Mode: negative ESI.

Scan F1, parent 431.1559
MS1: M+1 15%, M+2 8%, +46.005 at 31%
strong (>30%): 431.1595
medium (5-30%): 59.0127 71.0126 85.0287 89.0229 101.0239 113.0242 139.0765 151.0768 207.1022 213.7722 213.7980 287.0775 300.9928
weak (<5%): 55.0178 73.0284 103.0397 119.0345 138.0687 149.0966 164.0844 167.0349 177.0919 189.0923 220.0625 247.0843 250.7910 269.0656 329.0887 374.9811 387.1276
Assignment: No formula scored well. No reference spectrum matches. Eluted at 310 s. Energy setting: 40.

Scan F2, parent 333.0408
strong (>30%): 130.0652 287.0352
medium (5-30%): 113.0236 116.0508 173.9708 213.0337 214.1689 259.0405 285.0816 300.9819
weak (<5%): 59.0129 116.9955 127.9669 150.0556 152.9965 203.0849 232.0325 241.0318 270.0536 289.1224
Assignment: No formula scored well. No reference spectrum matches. The spectrum may be mixed. Eluted at 311 s. Energy setting: 40.

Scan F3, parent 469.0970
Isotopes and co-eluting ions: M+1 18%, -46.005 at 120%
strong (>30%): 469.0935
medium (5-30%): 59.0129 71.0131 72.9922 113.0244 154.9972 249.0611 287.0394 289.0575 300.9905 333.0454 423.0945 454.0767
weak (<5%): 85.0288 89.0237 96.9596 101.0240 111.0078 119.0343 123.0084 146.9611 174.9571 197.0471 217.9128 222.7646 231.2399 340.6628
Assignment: No formula scored well. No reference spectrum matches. Eluted at 311 s. Energy setting: 40.

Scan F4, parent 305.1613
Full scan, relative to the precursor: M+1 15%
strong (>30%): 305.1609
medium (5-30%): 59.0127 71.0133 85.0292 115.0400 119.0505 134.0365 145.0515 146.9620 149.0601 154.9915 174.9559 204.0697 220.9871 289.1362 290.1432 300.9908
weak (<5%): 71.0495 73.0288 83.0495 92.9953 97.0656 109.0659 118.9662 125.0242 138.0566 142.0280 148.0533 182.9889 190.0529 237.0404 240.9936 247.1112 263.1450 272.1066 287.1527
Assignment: No formula scored well. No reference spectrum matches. Eluted at 311 s. Energy setting: 40.

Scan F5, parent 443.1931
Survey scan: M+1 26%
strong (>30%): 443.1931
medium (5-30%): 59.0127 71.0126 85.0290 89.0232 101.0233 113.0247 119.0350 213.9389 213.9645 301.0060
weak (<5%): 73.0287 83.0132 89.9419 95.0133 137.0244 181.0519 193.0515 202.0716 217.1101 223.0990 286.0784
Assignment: No formula scored well. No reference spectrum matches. Eluted at 311 s. Energy setting: 40.

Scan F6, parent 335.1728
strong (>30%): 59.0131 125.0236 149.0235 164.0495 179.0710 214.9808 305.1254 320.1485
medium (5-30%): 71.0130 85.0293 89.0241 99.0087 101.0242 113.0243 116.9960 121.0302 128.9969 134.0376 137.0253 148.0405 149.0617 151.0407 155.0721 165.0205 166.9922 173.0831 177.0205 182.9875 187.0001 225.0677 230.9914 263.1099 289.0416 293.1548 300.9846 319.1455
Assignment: No formula scored well. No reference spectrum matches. The spectrum may be mixed. Eluted at 311 s. Energy setting: 40.

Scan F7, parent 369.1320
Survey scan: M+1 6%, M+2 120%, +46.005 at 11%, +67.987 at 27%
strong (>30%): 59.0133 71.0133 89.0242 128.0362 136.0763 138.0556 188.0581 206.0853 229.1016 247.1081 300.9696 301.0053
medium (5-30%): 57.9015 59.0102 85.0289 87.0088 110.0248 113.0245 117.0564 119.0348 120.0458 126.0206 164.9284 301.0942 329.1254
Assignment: No formula scored well. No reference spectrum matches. Eluted at 310 s. Energy setting: 40.

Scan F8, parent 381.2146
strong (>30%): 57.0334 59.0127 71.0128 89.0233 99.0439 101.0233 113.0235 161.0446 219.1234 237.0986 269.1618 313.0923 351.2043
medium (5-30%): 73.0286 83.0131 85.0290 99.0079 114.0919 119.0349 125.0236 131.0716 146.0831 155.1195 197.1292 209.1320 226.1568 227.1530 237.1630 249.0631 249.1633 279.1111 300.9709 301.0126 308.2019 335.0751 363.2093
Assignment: No formula scored well. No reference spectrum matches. The spectrum may be mixed. Eluted at 311 s. Energy setting: 40.

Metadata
Species: Triticum aestivum
MS platform: Thermo Q Exactive HF-X Orbitrap
Extract: 80% methanol
Method: negative polarity, C18
Strain: Zhengmai 7698
Material: grain
Run details: sample source: wheat grains; chromatography: Reversed phase; Thermo Hypersil GOLD C18 (100 x 2.1mm, 1.9um)
Data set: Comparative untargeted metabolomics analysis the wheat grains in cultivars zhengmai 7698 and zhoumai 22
